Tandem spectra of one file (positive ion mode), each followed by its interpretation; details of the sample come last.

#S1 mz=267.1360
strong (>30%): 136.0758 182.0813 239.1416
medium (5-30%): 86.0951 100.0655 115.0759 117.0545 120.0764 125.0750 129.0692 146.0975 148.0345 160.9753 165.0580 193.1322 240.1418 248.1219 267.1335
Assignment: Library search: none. Ranked ion formulas (unconfirmed): C13H19N2O4+ 0.12. Precursor loses CO to 239.1416. Low-mass fragments fit 117.0545 C5H9O3+, 86.0951 C5H12N+. tR 3.1 min.

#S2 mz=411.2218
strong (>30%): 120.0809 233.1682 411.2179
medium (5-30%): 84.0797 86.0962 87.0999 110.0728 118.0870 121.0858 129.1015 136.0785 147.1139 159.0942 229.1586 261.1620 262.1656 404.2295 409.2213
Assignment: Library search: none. No confident formula. Low-mass fragments fit 118.0870 C5H12NO2+, 86.0962 C5H12N+, 84.0797 C5H10N+. Commonly read as 86.0962 (leucine or isoleucine immonium), though other structures fit. tR 3.1 min.

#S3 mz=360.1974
strong (>30%): 229.1558 [C11H21N2O3+] 360.1963 [C16H30N3O4S+ (precursor)]
medium (5-30%): 86.0965 [C5H12N+] 104.0514 [C7H6N+] 116.0700 [C5H10NO2+] 120.0812 [C8H10N+] 132.1017 [C6H14NO2+] 199.1834 [C11H23N2O+] 201.1097 215.1216 227.1760 [C12H23N2O2+] 229.1013 [C10H17N2O2S+] 230.1583 342.1912 358.2379
weak (<5%): 84.0809 [C5H10N+] 183.1157 351.2219
Assignment: Ion formula probably C16H30N3O4S+. tR 3.1 min.
Structure candidates for C16H29N3O4S [M+H]+, most likely first: Met-Pro-Ile, CCC(C)C(NC(=O)C1CCCN1C(=O)C(N)CCSC)C(=O)O: 6%; Met-Pro-Leu, CSCCC(N)C(=O)N1CCCC1C(=O)NC(CC(C)C)C(=O)O: 4%; not listed: 90%

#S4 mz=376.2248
strong (>30%): 86.0961 [C5H12N+] 120.0813 [C8H10N+] 229.1569 [C11H21N2O3+] 245.1307 [C14H17N2O2+] 376.2258 [C20H30N3O4+ (precursor)]
medium (5-30%): 121.0837 132.0832 [C9H10N+] 143.1176 [C7H15N2O+] 146.0596 [C9H8NO+] 188.0723 [C11H10NO2+] 201.1255 [C9H17N2O3+] 205.0987 [C11H13N2O2+] 217.1357 [C13H17N2O+] 230.1575 244.1094 [C13H14N3O2+] 249.1208 277.1216 [C14H17N2O4+] 374.2130
Assignment: Ion C20H30N3O4+, likely [M+H]+ of C20H29N3O4; structure open. A better scan would help confirm this. tR 3.1 min.
Structure candidates for C20H29N3O4 [M+H]+, most likely first: Phe-Pro-Ile, CCC(C)C(NC(=O)C1CCCN1C(=O)C(N)Cc1ccccc1)C(=O)O: 17%; Leu-Phe-Pro, CC(C)CC(N)C(=O)NC(Cc1ccccc1)C(=O)N1CCCC1C(=O)O: 4%; Ile-Phe-Pro, CCC(C)C(N)C(=O)NC(Cc1ccccc1)C(=O)N1CCCC1C(=O)O: 3%; not listed: 76%

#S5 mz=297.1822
strong (>30%): 154.1247 [C9H16NO+] 182.1190 [C10H16NO2+]
medium (5-30%): 120.0803 [C8H10N+] 166.0931 183.1228 295.1819 297.1836 [C15H25N2O4+ (precursor)]
weak (<5%): 84.0818 86.0940 116.0713 134.1011 147.1202 155.1217 198.1227 205.1263 213.1204 233.1184 [C14H17O3+] 234.1231
Assignment: Ion C15H25N2O4+, likely [M+H]+ of C15H24N2O4; structure open. A better scan would help confirm this. tR 3.1 min.

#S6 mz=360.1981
strong (>30%): 229.1564 [C11H21N2O3+] 360.1970 [C16H30N3O4S+ (precursor)]
medium (5-30%): 86.0960 [C5H12N+] 104.0529 [C4H10NS+] 116.0681 120.0818 [C8H10N+] 129.1042 [C6H13N2O+] 153.1027 [C8H13N2O+] 183.1172 [C14H15+] 201.1274 [C14H17O+] 227.1388 [C11H19N2O3+] 227.1769 [C12H23N2O2+] 229.1007 [C10H17N2O2S+] 230.1602 358.2389
weak (<5%): 132.1061 171.1133 [C8H15N2O2+] 201.1082 [C9H17N2OS+]
Assignment: Ion formula probably C16H30N3O4S+. tR 3.2 min.
Structure candidates for C16H29N3O4S [M+H]+, most likely first: Met-Pro-Ile, CCC(C)C(NC(=O)C1CCCN1C(=O)C(N)CCSC)C(=O)O: 6%; Met-Pro-Leu, CSCCC(N)C(=O)N1CCCC1C(=O)NC(CC(C)C)C(=O)O: 4%; not listed: 90%

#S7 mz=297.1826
strong (>30%): 154.1241 [C9H16NO+] 182.1188 [C10H16NO2+]
medium (5-30%): 86.0945 116.0700 [C5H10NO2+] 120.0849 124.1198 183.1237 197.1722 201.1329 295.2075
weak (<5%): 119.0842 155.1418 165.1054 187.1096 223.1575 239.9382 269.1308 294.1802
Assignment: Ion C15H25N2O4+, likely [M+H]+ of C15H24N2O4; structure open. A better scan would help confirm this. tR 3.2 min.

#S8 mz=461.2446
strong (>30%): 229.1559 [C11H21N2O3+] 461.2453 [C20H37N4O6S+ (precursor)]
medium (5-30%): 86.0964 [C5H12N+] 120.0797 [C8H10N+] 157.0985 [C7H13N2O2+] 205.1019 230.1611 231.1707 [C11H23N2O3+] 263.1445 360.1980 459.2615
weak (<5%): 116.0721 [C5H10NO2+] 136.0780 159.0918 197.1308 215.1429 233.0963 459.7381
Assignment: Ion C20H37N4O6S+, likely [M+H]+ of C20H36N4O6S; structure open. Class: Carboxylic acids and derivatives. tR 3.2 min.
Structure candidates for C20H36N4O6S [M+H]+, most likely first: CCC(C)C(NC(=O)C1CCCN1C(=O)C(CCSC)NC(=O)C(N)C(C)O)C(=O)O (in silico): 13%; CSCCC(NC(=O)C(N)C(C)O)C(=O)N1CCCC1C(=O)NC(CC(C)C)C(=O)O (in silico): 6%; not listed: 81%

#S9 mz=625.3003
strong (>30%): 120.0808 [C8H10N+] 187.1104 [C8H15N2O3+] 625.3005 [C31H41N6O8+ (precursor)]
medium (5-30%): 86.0966 [C5H12N+] 188.1153 207.1177 [C16H15+] 213.1256 [C10H17N2O3+] 215.1391 [C10H19N2O3+] 217.0992 [C12H13N2O2+] 235.1109 255.1153 274.1187 292.1328 294.1842 411.2080 584.3510 622.3226 623.3189
Assignment: Ion formula probably C31H41N6O8+. A better scan would help confirm this. tR 3.2 min.

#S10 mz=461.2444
strong (>30%): 229.1584 459.2613 461.2433 [C20H37N4O6S+ (precursor)]
medium (5-30%): 86.0945 116.0714 [C5H10NO2+] 120.0823 [C8H10N+] 129.1020 [C6H13N2O+] 136.0753 157.0996 [C7H13N2O2+] 169.1352 [C9H17N2O+] 197.1307 [C10H17N2O2+] 205.1025 215.1410 [C10H19N2O3+] 228.1382 230.1609 233.0966 263.1377 360.1917 [C19H26N3O4+]
Assignment: Ion C20H37N4O6S+, likely [M+H]+ of C20H36N4O6S; structure open. Class: Carboxylic acids and derivatives. A better scan would help confirm this. tR 3.2 min.

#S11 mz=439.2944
strong (>30%): 229.1573 239.0837 [C14H11N2O2+] 439.2930 [C22H39N4O5+ (precursor)]
medium (5-30%): 86.0954 [C5H12N+] 116.0717 [C5H10NO2+] 120.0815 [C8H10N+] 129.1030 [C6H13N2O+] 136.0773 [C8H10NO+] 175.1197 [C6H15N4O2+] 183.1525 211.1458 [C11H19N2O2+] 215.1425 240.0892 256.1085 324.2284 [C17H30N3O3+] 326.2071 [C16H28N3O4+] 326.2451 [C17H32N3O3+] 437.2727
Assignment: Ion C22H39N4O5+, likely [M+H]+ of C22H38N4O5; structure open. Class: Polypeptides. A better scan would help confirm this. tR 3.2 min.
Structure candidates for C22H38N4O5 [M+H]+, most likely first: CCC(C)C(N)C(=O)N1CCCC1C(=O)NC(CC(C)C)C(=O)N1CCCC1C(=O)O (in silico): 6%; CC(C)CC(N)C(=O)N1CCCC1C(=O)NC(CC(C)C)C(=O)N1CCCC1C(=O)O (in silico): 6%; CCC(C)C(NC(=O)C1CCCN1C(=O)C(N)CC(C)C)C(=O)N1CCCC1C(=O)O (in silico): 4%; not listed: 84%

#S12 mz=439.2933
strong (>30%): 211.1454 [C11H19N2O2+] 229.1587 [C16H21O+] 439.2931 [C22H39N4O5+ (precursor)]
medium (5-30%): 84.0467 [C4H6NO+] 84.0807 [C5H10N+] 86.0961 [C5H12N+] 110.0732 116.0712 [C5H10NO2+] 129.1044 [C6H13N2O+] 130.0671 [C9H8N+] 183.1512 [C10H19N2O+] 197.1316 215.1399 [C10H19N2O3+] 239.0825 [C14H11N2O2+] 242.1857 [C12H24N3O2+] 270.1838 [C13H24N3O3+] 324.2302 [C17H30N3O3+] 326.2108
Assignment: Ion C22H39N4O5+, likely [M+H]+ of C22H38N4O5; structure open. Class: Polypeptides. A better scan would help confirm this. tR 3.2 min.
Structure candidates for C22H38N4O5 [M+H]+, most likely first: CCC(C)C(N)C(=O)N1CCCC1C(=O)NC(CC(C)C)C(=O)N1CCCC1C(=O)O (in silico): 6%; CC(C)CC(N)C(=O)N1CCCC1C(=O)NC(CC(C)C)C(=O)N1CCCC1C(=O)O (in silico): 6%; CCC(C)C(NC(=O)C1CCCN1C(=O)C(N)CC(C)C)C(=O)N1CCCC1C(=O)O (in silico): 4%; not listed: 84%

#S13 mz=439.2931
strong (>30%): 229.1563 [C11H21N2O3+] 439.2927 [C22H39N4O5+ (precursor)]
medium (5-30%): 86.0952 [C5H12N+] 110.0703 [C5H8N3+] 116.0699 120.0802 [C8H10N+] 129.1034 [C6H13N2O+] 136.0770 [C8H10NO+] 183.1511 [C10H19N2O+] 185.1625 211.1476 230.1583 239.0822 [C14H11N2O2+] 242.1880 [C12H24N3O2+] 298.2558 [C21H32N+] 324.2299 [C17H30N3O3+] 326.2110 437.2562
Assignment: Ion C22H39N4O5+, likely [M+H]+ of C22H38N4O5; structure open. Class: Polypeptides. A better scan would help confirm this. tR 3.2 min.
Structure candidates for C22H38N4O5 [M+H]+, most likely first: CCC(C)C(N)C(=O)N1CCCC1C(=O)NC(CC(C)C)C(=O)N1CCCC1C(=O)O (in silico): 6%; CC(C)CC(N)C(=O)N1CCCC1C(=O)NC(CC(C)C)C(=O)N1CCCC1C(=O)O (in silico): 6%; CCC(C)C(NC(=O)C1CCCN1C(=O)C(N)CC(C)C)C(=O)N1CCCC1C(=O)O (in silico): 4%; not listed: 84%

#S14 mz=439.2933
strong (>30%): 86.0958 [C5H12N+] 183.1501 [C10H19N2O+] 211.1475 229.1580 326.2114 439.2919 [C22H39N4O5+ (precursor)]
medium (5-30%): 116.0690 120.0818 [C8H10N+] 126.0540 129.1045 [C6H13N2O+] 213.1617 [C11H21N2O2+] 230.1606 231.1713 [C11H23N2O3+] 326.2474 [C17H32N3O3+] 430.2545 437.2011 437.2359 437.2768
Assignment: Ion formula probably C22H39N4O5+. tR 3.2 min.

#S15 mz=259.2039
strong (>30%): 160.1339 [C8H18NO2+] 259.2035 [C13H27N2O3+ (precursor)]
medium (5-30%): 85.0267 86.0971 [C5H12N+] 118.0722 129.0728 146.1209 164.0937 185.1614 196.0981 198.1367 213.1630 [C11H21N2O2+] 230.1291 242.1457 243.2053 245.1670 253.1400 253.2328
Assignment: Ion C13H27N2O3+, likely [M+H]+ of C13H26N2O3; structure open. Class: Carboxylic acids and derivatives. A better scan would help confirm this. tR 3.3 min.

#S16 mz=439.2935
strong (>30%): 86.0955 [C5H12N+] 129.1057 229.1539 [C11H21N2O3+] 439.2944 [C22H39N4O5+ (precursor)]
medium (5-30%): 116.0710 [C5H10NO2+] 183.1520 [C10H19N2O+] 211.1477 230.1580 231.1688 242.1816 298.2474 [C16H32N3O2+] 299.1383 [C12H19N4O5+] 326.2078 [C16H28N3O4+] 326.2469 [C17H32N3O3+] 328.2201 432.7648 437.1677 437.2565
Assignment: Ion C22H39N4O5+, likely [M+H]+ of C22H38N4O5; structure open. Class: Polypeptides. A better scan would help confirm this. tR 3.3 min.
Structure candidates for C22H38N4O5 [M+H]+, most likely first: CCC(C)C(N)C(=O)N1CCCC1C(=O)NC(CC(C)C)C(=O)N1CCCC1C(=O)O (in silico): 4%; CC(C)CC(N)C(=O)N1CCCC1C(=O)NC(CC(C)C)C(=O)N1CCCC1C(=O)O (in silico): 4%; CCC(C)C(NC(=O)C1CCCN1C(=O)C(N)CC(C)C)C(=O)N1CCCC1C(=O)O (in silico): 3%; not listed: 89%

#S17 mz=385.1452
strong (>30%): 180.1035 [C10H14NO2+] 303.1721 [C17H23N2O3+]
medium (5-30%): 86.0960 [C5H12N+] 116.0714 [C5H10NO2+] 120.0807 [C8H10N+] 124.0756 [C7H10NO+] 126.0566 [C6H8NO2+] 181.1067 245.1299 [C14H17N2O2+] 260.1315 273.1252 301.1569 304.1743 378.2340
weak (<5%): 84.0823 121.0874 138.0951 213.1231
Assignment: Ion formula probably C17H25N2O6S+. A better scan would help confirm this. tR 3.3 min.

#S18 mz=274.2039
strong (>30%): 274.2035 [C14H28NO4+ (precursor)]
medium (5-30%): 86.0962 [C5H12N+] 102.0536 [C4H8NO2+] 116.0723 [C5H10NO2+] 214.1830 [C12H24NO2+] 215.1858
weak (<5%): 85.0643 [C5H9O+] 86.0447 87.0962 100.0393 [C4H6NO2+] 110.0753 120.0826 [C8H10N+] 153.1344 162.0767 [C6H12NO4+] 175.1150 180.1175 192.0793 215.1384
Assignment: Ion C14H28NO4+, likely [M+H]+ of C14H27NO4; structure open. A better scan would help confirm this. tR 3.3 min.
Structure candidates for C14H27NO4 [M+H]+, most likely first: 3-[2-carboxyethyl(2-ethylhexyl)amino]propanoic acid, CCCCC(CC)CN(CCC(=O)O)CCC(=O)O: 25%; 3-[2-carboxyethyl(octyl)amino]propanoic acid, CCCCCCCCN(CCC(=O)O)CCC(=O)O: 12%; not listed: 63%

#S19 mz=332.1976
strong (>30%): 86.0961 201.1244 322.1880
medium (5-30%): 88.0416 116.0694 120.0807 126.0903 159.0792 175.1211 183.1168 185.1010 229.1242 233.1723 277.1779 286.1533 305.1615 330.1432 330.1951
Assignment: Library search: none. No confident formula. Low-mass fragments fit 116.0694 C5H10NO2+, 88.0416 C3H6NO2+, 86.0961 C5H12N+. Commonly read as 86.0961 (leucine or isoleucine immonium), though other structures fit. tR 3.3 min.

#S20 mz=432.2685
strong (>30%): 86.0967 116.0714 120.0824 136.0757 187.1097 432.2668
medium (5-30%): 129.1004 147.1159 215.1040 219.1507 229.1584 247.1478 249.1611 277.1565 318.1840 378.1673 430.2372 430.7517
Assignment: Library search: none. No confident formula. Low-mass fragments fit 116.0714 C5H10NO2+, 86.0967 C5H12N+. Commonly read as 86.0967 (leucine or isoleucine immonium), though other structures fit. tR 3.3 min.

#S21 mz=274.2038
strong (>30%): 274.2035 [C14H28NO4+ (precursor)]
medium (5-30%): 102.0549 [C4H8NO2+] 116.0726 [C5H10NO2+] 162.0800 214.1832 [C12H24NO2+]
weak (<5%): 84.0455 [C4H6NO+] 126.0567 [C6H8NO2+] 131.0411 146.1008 159.0944 174.0621 201.0388 205.0974 231.1293 243.1500 244.1217 253.7941 272.7000
Assignment: Ion C14H28NO4+, likely [M+H]+ of C14H27NO4; structure open. A better scan would help confirm this. tR 3.3 min.
Structure candidates for C14H27NO4 [M+H]+, most likely first: 3-[2-carboxyethyl(2-ethylhexyl)amino]propanoic acid, CCCCC(CC)CN(CCC(=O)O)CCC(=O)O: 25%; 3-[2-carboxyethyl(octyl)amino]propanoic acid, CCCCCCCCN(CCC(=O)O)CCC(=O)O: 12%; not listed: 63%

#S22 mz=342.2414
strong (>30%): 229.1565 [C11H21N2O3+] 342.2424 [C17H32N3O4+ (precursor)]
medium (5-30%): 86.0963 [C5H12N+] 136.0749 [C8H10NO+] 159.0932 [C10H11N2+] 183.0945 [C12H11N2+] 183.1498 [C10H19N2O+] 199.1806 [C11H23N2O+] 211.1456 [C11H19N2O2+] 227.1747 [C12H23N2O2+]
weak (<5%): 120.0815 146.0956 157.1365 175.1206 197.1352 [C15H17+] 228.1120 253.1409 262.1326
Assignment: [M+H]+ of C17H31N3O4; probably diprotin A, CCC(C)C(N)C(=O)N1CCCC1C(=O)NC(C(=O)O)C(C)CC or a near isomer. Class: Carboxylic acids and derivatives. tR 3.3 min.
Structure candidates for C17H31N3O4 [M+H]+, most likely first: diprotin A, CCC(C)C(N)C(=O)N1CCCC1C(=O)NC(C(=O)O)C(C)CC: 30%; Leu-Pro-Ile, CCC(C)C(NC(=O)C1CCCN1C(=O)C(N)CC(C)C)C(=O)O: 6%; Ile-Pro-Leu, CCC(C)C(N)C(=O)N1CCCC1C(=O)NC(CC(C)C)C(=O)O: 4%; Leu-Pro-Leu, CC(C)CC(N)C(=O)N1CCCC1C(=O)NC(CC(C)C)C(=O)O: 3%; not listed: 57%

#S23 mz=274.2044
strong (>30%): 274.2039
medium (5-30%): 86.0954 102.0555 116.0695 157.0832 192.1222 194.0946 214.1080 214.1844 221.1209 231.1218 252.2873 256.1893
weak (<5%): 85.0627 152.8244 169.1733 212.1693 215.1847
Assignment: Ion formula probably C14H28NO4+. A better scan would help confirm this. tR 3.3 min.

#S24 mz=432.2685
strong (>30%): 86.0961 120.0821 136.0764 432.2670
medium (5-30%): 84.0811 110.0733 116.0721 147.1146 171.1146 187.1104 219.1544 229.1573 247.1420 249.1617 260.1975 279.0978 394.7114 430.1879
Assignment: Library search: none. No confident formula. Low-mass fragments fit 116.0721 C5H10NO2+, 86.0961 C5H12N+, 84.0811 C5H10N+. Commonly read as 86.0961 (leucine or isoleucine immonium), 84.0811 (lysine or pipecolate immonium), though other structures fit. tR 3.3 min.

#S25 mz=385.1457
strong (>30%): 116.0707 [C5H10NO2+] 180.1038 [C10H14NO2+] 303.1718 [C17H23N2O3+]
medium (5-30%): 86.0934 98.0608 [C5H8NO+] 120.0808 [C8H10N+] 124.0771 [C7H10NO+] 126.0563 [C6H8NO2+] 213.1300 245.1307 260.1295 [C15H18NO3+] 273.1245 [C15H17N2O3+] 304.1788 383.2319
weak (<5%): 121.0882 [C5H13O3+] 155.1208 181.1025 378.2328
Assignment: Ion formula probably C17H25N2O6S+. A better scan would help confirm this. tR 3.3 min.

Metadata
Sample origin: Mus musculus
MS platform: maXis
Preparation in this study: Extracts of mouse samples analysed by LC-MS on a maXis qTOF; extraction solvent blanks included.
Model: MUP-uPA
Genotype: Rag1 knockout
Project: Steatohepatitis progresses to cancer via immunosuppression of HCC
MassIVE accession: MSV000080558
